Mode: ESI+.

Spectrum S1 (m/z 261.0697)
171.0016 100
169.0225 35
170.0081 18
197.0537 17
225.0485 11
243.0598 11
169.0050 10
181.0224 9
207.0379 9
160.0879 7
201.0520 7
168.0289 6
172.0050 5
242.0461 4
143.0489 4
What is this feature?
Ion formula probably C12H16ClO4+. The selected precursor is its M+2 isotope peak. RT = 3.3 min

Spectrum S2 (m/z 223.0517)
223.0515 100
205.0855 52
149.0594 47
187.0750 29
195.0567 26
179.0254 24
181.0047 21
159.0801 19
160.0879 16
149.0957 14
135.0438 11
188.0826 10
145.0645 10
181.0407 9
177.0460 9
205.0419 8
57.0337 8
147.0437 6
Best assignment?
Ion formula probably C12H12ClO2+. RT = 3.3 min.
Chance of each structure for C12H11ClO2 [M+H]+: (3-chloromethylene-2,3-dihydrobenzo[b]oxepin-7-yl)methanol, OCc1ccc2c(c1)C=CC(=CCl)CO2: 0.14; 6-chloro-2,2-dimethylchromene-3-carbaldehyde, CC1(C)Oc2ccc(Cl)cc2C=C1C=O: 0.04; 1-chloro-6-methoxy-3,4-dihydronaphthalene-2-carbaldehyde, COc1ccc2c(c1)CCC(C=O)=C2Cl: 0.03; other: 0.79
Assigned peaks: 57.0337 C3H5O+; 135.0438 C8H7O2+; 145.0645 C10H9O+; 147.0437 C9H7O2+; 149.0594 C9H9O2+; 159.0801 C11H11O+; 160.0879 C11H12O+•; 177.0460 C11H10Cl+; 179.0254 C10H8ClO+; 181.0047 C9H6ClO2+; 181.0407 C10H10ClO+; 187.0750 C12H11O2+; 188.0826 C12H12O2+•; 195.0567 C11H12ClO+; 205.0419 C12H10ClO+; 223.0515 C12H12ClO2+ (precursor)

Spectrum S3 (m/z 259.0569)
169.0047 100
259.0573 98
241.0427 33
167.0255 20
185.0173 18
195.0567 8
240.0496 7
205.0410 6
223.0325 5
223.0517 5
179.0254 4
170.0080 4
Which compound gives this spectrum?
[M+Na]+ of C12H12O5; best candidate, uncertain: Radicinin, CC=Cc1cc2c(c(=O)o1)C(=O)C(O)C(C)O2. This ion alone may not settle the call. RT = 3.4 min

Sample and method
Sample origin: Alternaria
MS platform: Q Exactive
Time: 3 weeks
Material: fungal culture extract
Method: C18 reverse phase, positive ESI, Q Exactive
Extract: ethyl acetate
Title: Chemical and Genetic Fungal Diversity
